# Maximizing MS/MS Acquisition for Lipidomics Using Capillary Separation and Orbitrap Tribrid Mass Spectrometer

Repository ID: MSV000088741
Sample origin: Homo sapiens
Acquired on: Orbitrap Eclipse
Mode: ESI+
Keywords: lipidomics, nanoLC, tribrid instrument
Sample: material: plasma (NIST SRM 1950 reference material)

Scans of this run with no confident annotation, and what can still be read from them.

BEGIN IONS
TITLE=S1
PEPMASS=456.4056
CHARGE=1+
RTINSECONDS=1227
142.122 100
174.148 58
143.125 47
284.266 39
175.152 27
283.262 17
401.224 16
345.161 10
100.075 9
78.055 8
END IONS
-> Best ion formula, uncertain: C27H54NO4+. Estimated probability 0.62.
Peak formulas, by exact mass: m/z 78.055 C2H8NO2+; m/z 100.075 C5H10NO+; m/z 142.122 C8H16NO+; m/z 174.148 C9H20NO2+; m/z 283.262 C18H35O2+

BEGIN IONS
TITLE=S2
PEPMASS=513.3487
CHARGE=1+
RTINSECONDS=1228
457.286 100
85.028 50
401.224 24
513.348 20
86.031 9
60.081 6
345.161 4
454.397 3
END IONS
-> Best ion formula, uncertain: C32H50O3P+. Estimated probability 0.72.
Candidates for C32H49O3P [M+H]+, with the chance of each: CC(C)COp1oc2c(C(C)(C)C)cc(C(C)(C)C)cc2c2cc(C(C)(C)C)cc(C(C)(C)C)c2o1 0.12; CCCCOp1oc2c(C(C)(C)C)cc(C(C)(C)C)cc2c2cc(C(C)(C)C)cc(C(C)(C)C)c2o1 (in silico) 0.08; CC(C)COp1oc2c(CC(C)C)cc(CC(C)C)cc2c2cc(CC(C)C)cc(CC(C)C)c2o1 0.04; not listed 0.76
Peak formulas, by exact mass: m/z 345.161 C20H26O3P+; m/z 401.224 C24H34O3P+; m/z 457.286 C28H42O3P+ (loss of C4H8); m/z 513.348 precursor

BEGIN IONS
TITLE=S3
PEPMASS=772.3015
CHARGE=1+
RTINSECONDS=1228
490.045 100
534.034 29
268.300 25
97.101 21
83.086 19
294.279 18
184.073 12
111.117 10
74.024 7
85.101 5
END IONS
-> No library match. No formula scored well. Fragments with one fitting formula: 111.117 C8H15+, 97.101 C7H13+, 85.101 C6H13+, 83.086 C6H11+, 74.024 C2H4NO2+.

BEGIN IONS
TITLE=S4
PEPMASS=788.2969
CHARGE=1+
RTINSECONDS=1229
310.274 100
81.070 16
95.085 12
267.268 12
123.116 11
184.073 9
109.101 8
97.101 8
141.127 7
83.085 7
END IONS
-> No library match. No formula scored well. Fragments with one fitting formula: 141.127 C9H17O+, 123.116 C9H15+, 109.101 C8H13+, 97.101 C7H13+, 95.085 C7H11+, 83.085 C6H11+, 81.070 C6H9+.

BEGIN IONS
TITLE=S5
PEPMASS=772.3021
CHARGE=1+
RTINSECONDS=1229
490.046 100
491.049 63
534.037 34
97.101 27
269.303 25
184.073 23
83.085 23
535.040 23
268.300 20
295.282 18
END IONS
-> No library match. No formula scored well. Fragments with one fitting formula: 97.101 C7H13+, 83.085 C6H11+.

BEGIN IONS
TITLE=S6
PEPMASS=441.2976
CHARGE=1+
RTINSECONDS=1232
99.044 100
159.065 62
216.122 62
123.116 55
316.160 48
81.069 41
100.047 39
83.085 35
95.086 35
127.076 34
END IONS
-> Tentatively Diisononyl phthalate, CC(C)CCCCCCOC(=O)c1ccccc1C(=O)OCCCCCCC(C)C or a related isomer (C26H42O4, [M+Na]+). This ion alone may not settle the call. Estimated probability 0.52.
Peak formulas, by exact mass: m/z 81.069 C6H9+; m/z 83.085 C6H11+; m/z 95.086 C7H11+; m/z 99.044 C5H7O2+; m/z 123.116 C9H15+; m/z 127.076 C7H11O2+; m/z 159.065 C7H11O4+

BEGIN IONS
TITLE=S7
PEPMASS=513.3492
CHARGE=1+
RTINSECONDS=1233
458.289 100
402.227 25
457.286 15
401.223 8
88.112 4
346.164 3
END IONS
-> Best ion formula, uncertain: C32H50O3P+. A better scan would help confirm this. Much of the strong signal is not assigned to this ion.

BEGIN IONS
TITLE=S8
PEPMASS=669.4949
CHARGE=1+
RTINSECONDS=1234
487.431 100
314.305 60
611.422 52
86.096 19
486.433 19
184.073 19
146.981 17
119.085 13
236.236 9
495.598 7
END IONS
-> The ion is C35H71N2NaO6P+.
